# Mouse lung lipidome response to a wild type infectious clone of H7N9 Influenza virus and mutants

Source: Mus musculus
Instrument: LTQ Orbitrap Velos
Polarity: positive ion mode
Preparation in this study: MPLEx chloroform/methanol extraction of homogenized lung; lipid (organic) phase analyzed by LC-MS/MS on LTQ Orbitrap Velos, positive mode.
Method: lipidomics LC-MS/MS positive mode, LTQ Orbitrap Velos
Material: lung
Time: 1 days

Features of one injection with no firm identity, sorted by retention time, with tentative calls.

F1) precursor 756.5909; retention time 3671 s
146.982=100%
367.321=96% C23H43O3+
337.274=76% C21H37O3+
365.305=65% C23H41O3+
573.485=45% C37H65O4+ loss of C6H18NO3P
551.503=44% C35H67O4+
393.337=29% C25H45O3+
184.073=18% C5H15NO4P+
390.277=17% C20H41NO4P+
95.086=17% C7H11+
109.101=14% C8H13+
420.324=12% C22H47NO4P+
392.293=11% C20H43NO4P+
697.476=11%
292.300=10% C20H38N+
322.347=9% C22H44N+
339.290=8% C21H39O3+
294.316=8% C20H40N+
123.117=8% C9H15+
135.117=7% C10H15+
97.101=7% C7H13+
121.101=7% C9H13+
Result: Best ion formula, uncertain: C43H83NO7P+.

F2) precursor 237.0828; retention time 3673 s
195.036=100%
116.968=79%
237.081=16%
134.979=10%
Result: Probably not a sample metabolite as such: calcium adduct ion, CaC8H21O3S+.

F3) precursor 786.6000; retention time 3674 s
184.015=100%
726.570=48%
624.669=28%
727.562=26% C42H80O7P+ loss of C2H5NO
768.691=10%
725.633=6%
645.631=6%
602.631=6%
184.985=4% C3H6O7P+
601.531=4%
767.736=3%
603.599=3%
Result: Best ion formula, uncertain: C44H85NO8P+. Class: Glycerophospholipids. This scan alone may not settle the call.

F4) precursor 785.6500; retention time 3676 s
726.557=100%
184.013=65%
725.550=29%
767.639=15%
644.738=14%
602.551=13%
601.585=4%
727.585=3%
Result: Best ion formula, uncertain: C45H90N2O6P+. This scan alone may not settle the call. Some main peaks are unassigned, so the spectrum may be mixed.

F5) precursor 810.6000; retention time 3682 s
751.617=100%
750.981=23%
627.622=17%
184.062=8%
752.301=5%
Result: Best ion formula, uncertain: C46H85NO8P+. This scan alone may not settle the call. Some main peaks are unassigned, so the spectrum may be mixed.

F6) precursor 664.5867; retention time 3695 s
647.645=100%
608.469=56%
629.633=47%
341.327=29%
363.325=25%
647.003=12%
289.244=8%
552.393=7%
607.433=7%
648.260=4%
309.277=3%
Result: Reads as inorganic or metal-containing ion.

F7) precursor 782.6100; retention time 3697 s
184.073=100% C5H15NO4P+
391.321=45% C25H43O3+
641.587=20% C43H77O3+ loss of C2H8NO4P
264.269=14% C18H34N+
599.499=12%
265.272=11%
146.982=10%
419.352=10% C27H47O3+
392.293=8% C20H43NO4P+
393.336=7% C25H45O3+
363.289=6% C23H39O3+
390.309=6%
723.478=5%
337.274=4% C21H37O3+
577.519=4% C37H69O4+
Result: Best ion formula, uncertain: C45H85NO7P+. This scan alone may not settle the call.

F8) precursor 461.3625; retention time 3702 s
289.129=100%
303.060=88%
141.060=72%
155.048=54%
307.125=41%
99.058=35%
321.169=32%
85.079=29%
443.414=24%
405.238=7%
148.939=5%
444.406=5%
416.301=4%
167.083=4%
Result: Ion formula C29H49O4+; adduct and structure open. This scan alone may not settle the call. Some main peaks are unassigned, so the spectrum may be mixed.
